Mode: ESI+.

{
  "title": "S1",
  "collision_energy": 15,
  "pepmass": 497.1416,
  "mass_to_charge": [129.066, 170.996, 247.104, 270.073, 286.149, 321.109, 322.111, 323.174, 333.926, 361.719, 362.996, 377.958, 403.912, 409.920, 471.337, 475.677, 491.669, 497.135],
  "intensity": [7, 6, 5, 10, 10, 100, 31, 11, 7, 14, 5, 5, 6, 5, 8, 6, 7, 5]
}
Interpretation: Tentative composition C24H26NaO10+. A better scan would help confirm this. Elutes at 5.3 min.
Annotated peaks: 321.109 C18H18NaO4+

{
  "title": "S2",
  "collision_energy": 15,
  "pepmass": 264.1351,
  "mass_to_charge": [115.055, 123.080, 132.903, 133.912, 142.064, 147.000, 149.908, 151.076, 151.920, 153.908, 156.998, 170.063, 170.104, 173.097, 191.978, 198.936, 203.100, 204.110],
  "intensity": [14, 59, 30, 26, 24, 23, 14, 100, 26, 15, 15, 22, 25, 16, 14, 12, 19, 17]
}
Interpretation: By mass alone: 115.055 C9H7+. Formula: undetermined. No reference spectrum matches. Elutes at 5.4 min.

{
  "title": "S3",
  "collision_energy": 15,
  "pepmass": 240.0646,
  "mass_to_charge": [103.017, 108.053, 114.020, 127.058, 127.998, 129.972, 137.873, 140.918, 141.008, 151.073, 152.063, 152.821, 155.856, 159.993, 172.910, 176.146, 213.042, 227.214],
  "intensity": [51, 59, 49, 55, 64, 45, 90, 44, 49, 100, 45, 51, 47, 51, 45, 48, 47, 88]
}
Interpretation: Formula: undetermined. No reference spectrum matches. Elutes at 5.4 min.

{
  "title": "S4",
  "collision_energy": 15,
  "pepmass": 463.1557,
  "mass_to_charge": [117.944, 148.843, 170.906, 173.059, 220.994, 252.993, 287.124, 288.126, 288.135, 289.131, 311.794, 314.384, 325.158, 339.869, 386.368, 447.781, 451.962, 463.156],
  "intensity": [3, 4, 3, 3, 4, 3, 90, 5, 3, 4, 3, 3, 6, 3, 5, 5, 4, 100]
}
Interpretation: Tentative composition C21H28NaO10+. A better scan would help confirm this. Elutes at 5.3 min.
Annotated peaks: 463.156 C21H28NaO10+ (precursor) | 287.124 C15H20NaO4+ | 220.994 C6H5O9+

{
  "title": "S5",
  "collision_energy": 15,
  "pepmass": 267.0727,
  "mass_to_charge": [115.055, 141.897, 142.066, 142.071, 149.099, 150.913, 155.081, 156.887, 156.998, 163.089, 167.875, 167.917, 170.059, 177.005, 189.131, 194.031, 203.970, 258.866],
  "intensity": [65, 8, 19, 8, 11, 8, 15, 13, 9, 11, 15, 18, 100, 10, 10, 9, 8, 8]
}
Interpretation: Tentative composition C13H12N2NaO3+. A better scan would help confirm this. Elutes at 5.5 min.
Chance of each structure for C13H12N2O3 [M+Na]+: 2-[3-(1H-indol-2-yl)prop-2-enoylamino]acetic acid, O=C(O)CNC(=O)C=Cc1cc2ccccc2[nH]1, p=0.11 | Indolyl-3-acryloylglycine, O=C(O)CNC(=O)C=Cc1c[nH]c2ccccc12, p=0.04 | not listed, p=0.85
Annotated peaks: 142.066 C10H8N+ | 115.055 C9H7+

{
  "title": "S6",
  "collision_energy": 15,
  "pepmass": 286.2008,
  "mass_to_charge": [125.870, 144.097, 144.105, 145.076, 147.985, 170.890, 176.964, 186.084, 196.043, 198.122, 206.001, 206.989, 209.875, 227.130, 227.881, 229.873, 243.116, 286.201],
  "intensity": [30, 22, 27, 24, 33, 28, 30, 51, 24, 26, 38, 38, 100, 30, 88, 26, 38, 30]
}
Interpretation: Tentative composition C15H28NO4+. A better scan would help confirm this. Some main peaks are unassigned, so the spectrum may be mixed. Elutes at 5.4 min.

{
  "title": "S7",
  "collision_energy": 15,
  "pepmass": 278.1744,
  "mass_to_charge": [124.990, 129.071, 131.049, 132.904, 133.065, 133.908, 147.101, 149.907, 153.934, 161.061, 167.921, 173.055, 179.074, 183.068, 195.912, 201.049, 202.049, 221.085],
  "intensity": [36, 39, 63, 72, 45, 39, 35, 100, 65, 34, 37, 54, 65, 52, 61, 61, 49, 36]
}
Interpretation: Ion formula C16H24NO3+; adduct and structure open. A better scan would help confirm this. Some main peaks are unassigned, so the spectrum may be mixed. Elutes at 5.8 min.

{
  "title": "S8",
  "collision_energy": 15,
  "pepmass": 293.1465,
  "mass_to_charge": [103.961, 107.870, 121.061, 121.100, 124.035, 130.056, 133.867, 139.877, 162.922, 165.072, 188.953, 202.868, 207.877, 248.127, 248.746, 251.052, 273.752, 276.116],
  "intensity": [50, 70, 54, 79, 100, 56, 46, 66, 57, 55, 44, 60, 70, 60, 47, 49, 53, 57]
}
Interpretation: Ion formula C13H22N2NaO4+; adduct and structure open. A better scan would help confirm this. Some main peaks are unassigned, so the spectrum may be mixed. Elutes at 5.7 min.

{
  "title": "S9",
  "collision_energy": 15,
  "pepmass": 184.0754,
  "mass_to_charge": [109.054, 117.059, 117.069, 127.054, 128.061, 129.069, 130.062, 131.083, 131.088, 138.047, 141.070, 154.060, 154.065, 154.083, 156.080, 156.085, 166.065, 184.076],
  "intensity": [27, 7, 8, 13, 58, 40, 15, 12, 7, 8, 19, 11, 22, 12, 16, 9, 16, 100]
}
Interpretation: Ion C12H10NO+, likely [M+H]+ of C12H9NO; structure open. Elutes at 5.7 min.
Chance of each structure for C12H9NO [M+H]+: 5H-chromeno[2,3-b]pyridine, c1ccc2c(c1)Cc1cccnc1O2, p=0.06 | Oc1ccc2c(c1)Cc1cccnc1-2 (in silico), p=0.05 | not listed, p=0.89
Annotated peaks: 184.076 C12H10NO+ (precursor) | 166.065 C12H8N+ | 156.080 C11H10N+ | 154.065 C11H8N+ | 141.070 C11H9+ | 129.069 C10H9+ | 127.054 C10H7+ | 117.069 C9H9+

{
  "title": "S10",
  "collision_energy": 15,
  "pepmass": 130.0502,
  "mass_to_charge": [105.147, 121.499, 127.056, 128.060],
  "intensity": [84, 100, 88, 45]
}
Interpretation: Tentative composition C5H8NO3+. A better scan would help confirm this. Some main peaks are unassigned, so the spectrum may be mixed. Elutes at 5.7 min.

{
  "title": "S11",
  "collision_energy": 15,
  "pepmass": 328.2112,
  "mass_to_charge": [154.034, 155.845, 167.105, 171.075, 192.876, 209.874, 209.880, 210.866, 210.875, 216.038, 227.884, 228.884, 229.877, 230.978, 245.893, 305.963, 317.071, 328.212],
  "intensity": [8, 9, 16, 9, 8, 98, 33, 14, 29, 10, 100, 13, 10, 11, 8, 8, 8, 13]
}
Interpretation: Tentative composition C17H30NO5+. Another ion of the same compound would help confirm this. Some main peaks are unassigned, so the spectrum may be mixed. Elutes at 5.6 min.

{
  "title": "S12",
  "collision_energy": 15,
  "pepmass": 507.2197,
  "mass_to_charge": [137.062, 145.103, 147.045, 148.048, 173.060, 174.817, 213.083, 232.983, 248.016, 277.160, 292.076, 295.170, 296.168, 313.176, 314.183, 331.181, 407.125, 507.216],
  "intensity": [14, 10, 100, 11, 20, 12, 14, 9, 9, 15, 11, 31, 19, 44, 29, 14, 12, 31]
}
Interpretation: Tentative composition C26H35O10+. Another ion of the same compound would help confirm this. Elutes at 5.4 min.

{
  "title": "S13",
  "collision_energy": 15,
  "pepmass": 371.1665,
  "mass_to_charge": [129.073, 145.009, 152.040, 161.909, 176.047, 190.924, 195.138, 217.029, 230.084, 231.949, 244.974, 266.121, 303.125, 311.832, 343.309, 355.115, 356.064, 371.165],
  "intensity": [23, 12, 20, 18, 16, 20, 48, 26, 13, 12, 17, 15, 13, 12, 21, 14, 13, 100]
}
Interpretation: Ion formula C16H28NaO8+; adduct and structure open. A better scan would help confirm this. Some main peaks are unassigned, so the spectrum may be mixed. Elutes at 5.6 min.

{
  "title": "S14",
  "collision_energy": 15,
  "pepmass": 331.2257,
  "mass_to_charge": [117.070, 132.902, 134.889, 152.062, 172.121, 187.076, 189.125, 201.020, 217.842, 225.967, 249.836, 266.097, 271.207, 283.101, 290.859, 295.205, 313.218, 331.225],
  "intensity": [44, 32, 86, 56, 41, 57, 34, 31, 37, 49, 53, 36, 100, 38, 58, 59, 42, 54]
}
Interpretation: Tentative composition C21H31O3+. Some main peaks are unassigned, so the spectrum may be mixed. Elutes at 5.8 min.

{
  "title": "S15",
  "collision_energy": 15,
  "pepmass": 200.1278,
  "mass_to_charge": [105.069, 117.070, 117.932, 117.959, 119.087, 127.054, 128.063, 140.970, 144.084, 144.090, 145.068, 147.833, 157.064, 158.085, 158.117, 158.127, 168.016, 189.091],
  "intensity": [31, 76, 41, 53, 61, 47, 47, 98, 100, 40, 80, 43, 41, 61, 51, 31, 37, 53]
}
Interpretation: Tentative composition C10H18NO3+. Some main peaks are unassigned, so the spectrum may be mixed. Elutes at 5.8 min.

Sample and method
Mass spectrometer: Waters SYNAPT G2-S
